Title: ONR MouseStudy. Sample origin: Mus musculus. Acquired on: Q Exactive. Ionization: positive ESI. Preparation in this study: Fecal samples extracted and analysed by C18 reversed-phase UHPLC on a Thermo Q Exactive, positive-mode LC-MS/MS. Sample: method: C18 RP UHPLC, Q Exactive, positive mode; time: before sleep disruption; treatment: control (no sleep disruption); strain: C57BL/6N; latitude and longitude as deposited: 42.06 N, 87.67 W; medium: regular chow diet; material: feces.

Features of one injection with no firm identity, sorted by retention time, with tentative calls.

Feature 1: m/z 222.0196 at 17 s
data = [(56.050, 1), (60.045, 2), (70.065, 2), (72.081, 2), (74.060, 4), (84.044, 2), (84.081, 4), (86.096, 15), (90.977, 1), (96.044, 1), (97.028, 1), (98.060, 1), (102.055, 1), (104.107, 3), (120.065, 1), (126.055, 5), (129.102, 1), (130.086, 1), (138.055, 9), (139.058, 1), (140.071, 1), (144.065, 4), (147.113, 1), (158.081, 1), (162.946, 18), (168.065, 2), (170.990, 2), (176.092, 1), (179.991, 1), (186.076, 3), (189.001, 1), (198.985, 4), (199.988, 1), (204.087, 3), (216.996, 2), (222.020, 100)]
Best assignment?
Neutral losses: C3H9N to 162.946. Ion formula probably C5H13KNO4S+. The call may need more than this one scan. Estimated probability 0.64.
Structure candidates for C5H13NO4S [M+K]+, most likely first: choline sulfate, C[N+](C)(C)CCOS(=O)(=O)[O-] 39%; something else 61%

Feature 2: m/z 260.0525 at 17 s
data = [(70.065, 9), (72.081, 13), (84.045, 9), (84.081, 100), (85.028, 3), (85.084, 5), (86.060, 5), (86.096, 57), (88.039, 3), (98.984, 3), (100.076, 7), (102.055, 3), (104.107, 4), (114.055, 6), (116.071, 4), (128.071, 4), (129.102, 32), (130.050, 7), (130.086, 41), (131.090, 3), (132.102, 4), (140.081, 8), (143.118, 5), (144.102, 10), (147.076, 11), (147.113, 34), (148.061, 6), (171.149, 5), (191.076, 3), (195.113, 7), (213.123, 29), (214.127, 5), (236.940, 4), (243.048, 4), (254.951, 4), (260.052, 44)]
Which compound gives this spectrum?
C8H15KNO6+; most likely C8H15NO6 as [M+K]+. No structure assigned. This ion alone may not settle the call. Estimated probability 0.72.

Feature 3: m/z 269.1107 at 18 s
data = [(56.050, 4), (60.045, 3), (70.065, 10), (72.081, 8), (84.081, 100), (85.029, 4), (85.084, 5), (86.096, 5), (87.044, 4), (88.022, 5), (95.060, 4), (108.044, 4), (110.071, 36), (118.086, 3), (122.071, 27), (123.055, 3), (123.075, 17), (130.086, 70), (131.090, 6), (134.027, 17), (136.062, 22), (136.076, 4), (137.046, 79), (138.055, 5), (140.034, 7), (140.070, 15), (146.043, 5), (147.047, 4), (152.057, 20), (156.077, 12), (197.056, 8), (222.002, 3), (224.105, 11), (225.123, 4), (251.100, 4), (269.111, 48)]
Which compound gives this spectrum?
[M+H]+ of C12H16N2O5; a weak lead is Ser-Tyr, NC(CO)C(=O)NC(Cc1ccc(O)cc1)C(=O)O or something close to it. This scan alone may not settle the call. Estimated probability 0.66.
Structure candidates for C12H16N2O5 [M+H]+, most likely first: Ser-Tyr, NC(CO)C(=O)NC(Cc1ccc(O)cc1)C(=O)O 43%; something else 57%

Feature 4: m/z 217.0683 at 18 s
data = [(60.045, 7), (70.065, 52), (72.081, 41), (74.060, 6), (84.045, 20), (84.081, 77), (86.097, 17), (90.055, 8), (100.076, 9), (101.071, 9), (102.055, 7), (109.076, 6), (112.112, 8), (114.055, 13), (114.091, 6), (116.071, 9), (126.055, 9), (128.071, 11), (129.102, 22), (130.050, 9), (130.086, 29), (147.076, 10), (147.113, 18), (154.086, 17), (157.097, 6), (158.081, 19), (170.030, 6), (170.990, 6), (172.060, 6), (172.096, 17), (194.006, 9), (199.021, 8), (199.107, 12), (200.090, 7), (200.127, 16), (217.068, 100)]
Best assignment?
Small ions: 114.055 C5H8NO2+, 109.076 C6H9N2+, 101.071 C4H9N2O+, 84.045 C4H6NO+, 74.060 C3H8NO+, 70.065 C4H8N+, 60.045 C2H6NO+. Often a marker: 84.045 (glutamate or glutamine fragment), 70.065 (proline immonium); isomers are possible. No formula scored well. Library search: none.

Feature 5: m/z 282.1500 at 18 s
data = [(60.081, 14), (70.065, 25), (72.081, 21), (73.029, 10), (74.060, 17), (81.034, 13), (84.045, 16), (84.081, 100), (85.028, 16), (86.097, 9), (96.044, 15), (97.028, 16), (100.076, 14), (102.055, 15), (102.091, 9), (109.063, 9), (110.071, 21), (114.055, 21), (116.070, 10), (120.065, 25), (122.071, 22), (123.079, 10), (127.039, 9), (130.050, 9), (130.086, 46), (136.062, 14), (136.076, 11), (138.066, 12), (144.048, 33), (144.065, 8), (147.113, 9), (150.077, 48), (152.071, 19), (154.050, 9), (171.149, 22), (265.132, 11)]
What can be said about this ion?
Small ions: 120.065 C4H10NO3+, 102.055 C4H8NO2+, 85.028 C4H5O2+, 84.081 C5H10N+, 84.045 C4H6NO+, 74.060 C3H8NO+, 72.081 C4H10N+, 70.065 C4H8N+. Often a marker: 85.028 (the acylcarnitine marker), 84.081 (lysine or pipecolate immonium), 84.045 (glutamate or glutamine fragment); isomers are possible. No formula scored well. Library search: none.

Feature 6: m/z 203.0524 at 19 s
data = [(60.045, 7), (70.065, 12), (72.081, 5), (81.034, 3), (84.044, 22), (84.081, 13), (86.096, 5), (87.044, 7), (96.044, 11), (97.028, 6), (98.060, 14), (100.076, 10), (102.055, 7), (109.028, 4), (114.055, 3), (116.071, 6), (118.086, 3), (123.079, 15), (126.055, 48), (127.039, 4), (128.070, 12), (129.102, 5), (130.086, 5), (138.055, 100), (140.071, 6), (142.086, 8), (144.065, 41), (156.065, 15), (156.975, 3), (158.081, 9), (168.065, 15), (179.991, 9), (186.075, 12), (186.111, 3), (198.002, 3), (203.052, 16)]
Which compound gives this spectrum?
Small ions: 87.044 C4H7O2+, 84.044 C4H6NO+. Often a marker: 84.044 (glutamate or glutamine fragment); isomers are possible. No formula scored well. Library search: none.

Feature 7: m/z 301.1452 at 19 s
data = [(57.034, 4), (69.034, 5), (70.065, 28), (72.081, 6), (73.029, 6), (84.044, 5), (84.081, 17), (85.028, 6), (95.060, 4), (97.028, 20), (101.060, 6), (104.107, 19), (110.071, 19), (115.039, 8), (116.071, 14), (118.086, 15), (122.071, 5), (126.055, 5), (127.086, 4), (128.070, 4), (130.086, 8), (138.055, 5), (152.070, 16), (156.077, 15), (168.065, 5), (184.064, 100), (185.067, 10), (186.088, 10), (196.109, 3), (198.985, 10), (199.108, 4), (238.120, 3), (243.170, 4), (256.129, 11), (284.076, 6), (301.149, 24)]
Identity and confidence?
Small ions: 115.039 C5H7O3+, 85.028 C4H5O2+, 84.081 C5H10N+, 73.029 C3H5O2+, 72.081 C4H10N+, 70.065 C4H8N+. Often a marker: 84.081 (lysine or pipecolate immonium), 70.065 (proline immonium); isomers are possible. No formula scored well. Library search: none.

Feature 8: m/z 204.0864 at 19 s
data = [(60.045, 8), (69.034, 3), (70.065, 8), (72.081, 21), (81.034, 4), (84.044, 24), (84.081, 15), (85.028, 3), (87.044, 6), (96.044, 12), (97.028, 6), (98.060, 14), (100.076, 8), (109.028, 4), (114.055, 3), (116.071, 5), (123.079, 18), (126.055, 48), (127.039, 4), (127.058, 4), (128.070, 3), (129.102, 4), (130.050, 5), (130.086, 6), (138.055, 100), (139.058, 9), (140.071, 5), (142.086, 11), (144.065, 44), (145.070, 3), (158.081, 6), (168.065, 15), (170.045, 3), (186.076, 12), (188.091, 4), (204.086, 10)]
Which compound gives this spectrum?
Neutral losses: H2O to 186.076, 2 H2O to 168.065, C2H4O2 to 144.065. Fragment formulas: 144.065 C6H10NO3+, 138.055 C7H8NO2+, 126.055 C6H8NO2+. Likely N-acetylglucosamine, CC(=O)NC1C(O)OC(CO)C(O)C1O or a close isomer (C8H15NO6, [M+H-H2O]+). Likely class: Organooxygen compounds. Estimated probability 0.75.
Structure candidates for C8H15NO6 [M+H-H2O]+, most likely first: N-acetylglucosamine, CC(=O)NC1C(O)OC(CO)C(O)C1O 44%; N-Acetyl-D-Mannosamine, CC(=O)NC(C=O)C(O)C(O)C(O)CO 5%; CC(=O)NC1C(O)C(O)OC(CO)C1O 4%; something else 47%

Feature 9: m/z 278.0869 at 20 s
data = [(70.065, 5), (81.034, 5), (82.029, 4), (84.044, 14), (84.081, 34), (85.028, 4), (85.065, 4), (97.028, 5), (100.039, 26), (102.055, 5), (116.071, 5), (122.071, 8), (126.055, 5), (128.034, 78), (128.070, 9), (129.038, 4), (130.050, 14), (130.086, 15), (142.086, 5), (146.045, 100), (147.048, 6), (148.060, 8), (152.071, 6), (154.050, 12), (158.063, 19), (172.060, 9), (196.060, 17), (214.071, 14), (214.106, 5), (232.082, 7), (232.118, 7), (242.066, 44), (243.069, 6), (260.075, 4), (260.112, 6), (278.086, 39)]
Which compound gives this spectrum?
Neutral losses: 2 H2O to 242.066, CH2O2 + H2O to 214.071, C5H8O4 to 146.045. [M+H]+ of C10H15NO8; a weak lead is 2-(1,3-dicarboxypropylamino)pentanedioic acid, O=C(O)CCC(NC(CCC(=O)O)C(=O)O)C(=O)O or something close to it. Estimated probability 0.50.
Structure candidates for C10H15NO8 [M+H]+, most likely first: 2-(1,3-dicarboxypropylamino)pentanedioic acid, O=C(O)CCC(NC(CCC(=O)O)C(=O)O)C(=O)O 21%; O=C(O)CCCC(NC(CC(=O)O)C(=O)O)C(=O)O 7%; something else 72%

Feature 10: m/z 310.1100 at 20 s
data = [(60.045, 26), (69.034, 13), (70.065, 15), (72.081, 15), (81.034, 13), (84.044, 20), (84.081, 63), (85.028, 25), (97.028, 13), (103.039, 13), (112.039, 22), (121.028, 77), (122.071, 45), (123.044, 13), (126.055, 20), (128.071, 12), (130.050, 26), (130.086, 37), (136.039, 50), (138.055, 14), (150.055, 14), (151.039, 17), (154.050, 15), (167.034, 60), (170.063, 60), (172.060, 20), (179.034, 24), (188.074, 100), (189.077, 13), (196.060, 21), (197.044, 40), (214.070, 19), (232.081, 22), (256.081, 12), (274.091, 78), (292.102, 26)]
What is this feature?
Ion formula C11H20NO9+; adduct and structure open. Estimated probability 1.00.

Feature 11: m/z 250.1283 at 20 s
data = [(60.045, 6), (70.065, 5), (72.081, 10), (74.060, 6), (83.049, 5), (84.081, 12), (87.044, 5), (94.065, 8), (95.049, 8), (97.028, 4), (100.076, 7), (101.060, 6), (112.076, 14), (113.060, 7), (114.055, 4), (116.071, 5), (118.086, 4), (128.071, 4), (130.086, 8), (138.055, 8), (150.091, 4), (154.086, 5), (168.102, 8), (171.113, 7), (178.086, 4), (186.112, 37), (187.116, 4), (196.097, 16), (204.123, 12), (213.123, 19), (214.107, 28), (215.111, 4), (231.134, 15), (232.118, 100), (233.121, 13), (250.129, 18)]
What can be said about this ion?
Neutral losses: H2O to 232.118, 2 H2O to 214.107, 3 H2O to 196.097, CH2O2 + H2O to 186.112. C10H20NO6+; most likely C10H19NO6 as [M+H]+. No structure assigned. Estimated probability 0.89.
Structure candidates for C10H19NO6 [M+H]+, most likely first: CC(C)C(NCC1(O)OCC(O)C1O)C(=O)O (in silico) 12%; CC(C)C(NCC(=O)C(O)C(O)CO)C(=O)O 8%; something else 80%

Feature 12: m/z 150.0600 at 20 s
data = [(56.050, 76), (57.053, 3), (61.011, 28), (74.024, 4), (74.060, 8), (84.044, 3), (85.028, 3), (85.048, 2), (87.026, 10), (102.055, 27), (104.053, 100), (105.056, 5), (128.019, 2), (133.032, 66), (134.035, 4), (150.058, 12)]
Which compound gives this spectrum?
C5H12NO2S+; most likely C5H11NO2S as [M+H]+. No structure assigned. Likely class: Carboxylic acids and derivatives. Estimated probability 0.86.
Structure candidates for C5H11NO2S [M+H]+, most likely first: Methionine, CSCCC(N)C(=O)O 15%; something else 85%

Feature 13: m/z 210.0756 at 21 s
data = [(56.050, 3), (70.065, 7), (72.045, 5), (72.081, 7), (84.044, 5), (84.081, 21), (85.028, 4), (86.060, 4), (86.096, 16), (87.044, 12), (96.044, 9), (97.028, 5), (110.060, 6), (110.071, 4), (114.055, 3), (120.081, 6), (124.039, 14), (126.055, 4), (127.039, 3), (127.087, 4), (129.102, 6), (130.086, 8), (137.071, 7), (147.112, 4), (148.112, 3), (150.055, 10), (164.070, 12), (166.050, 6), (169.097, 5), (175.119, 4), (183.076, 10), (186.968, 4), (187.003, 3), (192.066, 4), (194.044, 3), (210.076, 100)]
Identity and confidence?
Neutral losses: H2O to 192.066, CH2O2 to 164.070, C2H4O2 to 150.055. Main product ions: 164.070 C9H10NO2+, 150.055 C8H8NO2+, 124.039 C6H6NO2+, 87.044 C4H7O2+. Ion formula C10H12NO4+; adduct and structure open. Estimated probability 0.97.

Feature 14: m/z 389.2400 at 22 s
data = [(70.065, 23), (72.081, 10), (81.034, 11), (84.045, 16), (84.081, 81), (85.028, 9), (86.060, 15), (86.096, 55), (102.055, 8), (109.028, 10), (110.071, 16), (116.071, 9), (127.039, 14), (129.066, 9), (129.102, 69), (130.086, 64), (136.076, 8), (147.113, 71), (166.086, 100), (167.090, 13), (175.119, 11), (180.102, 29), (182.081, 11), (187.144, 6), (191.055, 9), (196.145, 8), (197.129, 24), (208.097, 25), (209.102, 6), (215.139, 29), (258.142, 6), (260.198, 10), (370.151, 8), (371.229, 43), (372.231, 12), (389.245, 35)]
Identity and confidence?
Neutral losses: H2O to 371.229, C5H7NO3 to 260.198. Fragments: 166.086 C9H12NO2+, 147.113 C6H15N2O2+, 130.086 C6H12NO2+, 129.102 C6H13N2O+, 86.096 C5H12N+, 84.081 C5H10N+. [M+H]+ of C17H32N4O6; a weak lead is glutamylleucyllysine, CC(C)CC(NC(=O)C(N)CCC(=O)O)C(=O)NC(CCCCN)C(=O)O or something close to it. Likely class: Polypeptides. Estimated probability 0.52.
Structure candidates for C17H32N4O6 [M+H]+, most likely first: glutamylleucyllysine, CC(C)CC(NC(=O)C(N)CCC(=O)O)C(=O)NC(CCCCN)C(=O)O 21%; leucylglutamyllysine, CC(C)CC(N)C(=O)NC(CCC(=O)O)C(=O)NC(CCCCN)C(=O)O 9%; glutamylisoleucyllysine, CCC(C)C(NC(=O)C(N)CCC(=O)O)C(=O)NC(CCCCN)C(=O)O 6%; IEK, CCC(C)C(N)C(=O)NC(CCC(=O)O)C(=O)NC(CCCCN)C(=O)O 4%; something else 60%

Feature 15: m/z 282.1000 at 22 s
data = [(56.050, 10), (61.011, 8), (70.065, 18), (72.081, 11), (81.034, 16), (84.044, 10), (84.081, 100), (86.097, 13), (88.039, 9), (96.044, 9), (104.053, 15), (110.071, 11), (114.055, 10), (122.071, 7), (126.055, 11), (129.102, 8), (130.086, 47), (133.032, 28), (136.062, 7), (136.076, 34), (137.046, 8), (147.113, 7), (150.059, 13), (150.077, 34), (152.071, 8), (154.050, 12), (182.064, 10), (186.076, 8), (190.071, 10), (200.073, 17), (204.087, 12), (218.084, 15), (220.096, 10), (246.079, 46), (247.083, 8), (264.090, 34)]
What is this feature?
Neutral losses: H2O to 264.090, 2 H2O to 246.079, CH2O2 + H2O to 218.084, C5H8O4 to 150.059. C10H20NO6S+; most likely C10H19NO6S as [M+H]+. No structure assigned. This scan alone may not settle the call. Estimated probability 0.80.

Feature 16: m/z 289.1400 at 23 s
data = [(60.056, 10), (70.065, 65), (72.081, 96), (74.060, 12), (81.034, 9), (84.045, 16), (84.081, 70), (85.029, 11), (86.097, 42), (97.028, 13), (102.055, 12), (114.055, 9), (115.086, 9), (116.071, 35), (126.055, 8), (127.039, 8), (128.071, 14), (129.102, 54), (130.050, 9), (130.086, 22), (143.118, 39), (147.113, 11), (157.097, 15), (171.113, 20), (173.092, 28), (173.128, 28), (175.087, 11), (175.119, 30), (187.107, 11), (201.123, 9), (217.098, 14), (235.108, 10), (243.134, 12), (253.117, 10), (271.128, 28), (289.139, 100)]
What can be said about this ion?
Neutral losses: H2O to 271.128, CH2O2 to 243.134, 3 H2O to 235.108, C5H8O4 to 157.097. Small ions: 116.071 C5H10NO2+, 102.055 C4H8NO2+, 86.097 C5H12N+, 84.081 C5H10N+, 84.045 C4H6NO+, 74.060 C3H8NO+, 72.081 C4H10N+, 70.065 C4H8N+. Often a marker: 86.097 (leucine or isoleucine immonium), 84.081 (lysine or pipecolate immonium), 84.045 (glutamate or glutamine fragment); isomers are possible. Formula candidates: C12H21N2O6+ 0.90. The first would be C12H20N2O6 as [M+H]+. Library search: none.
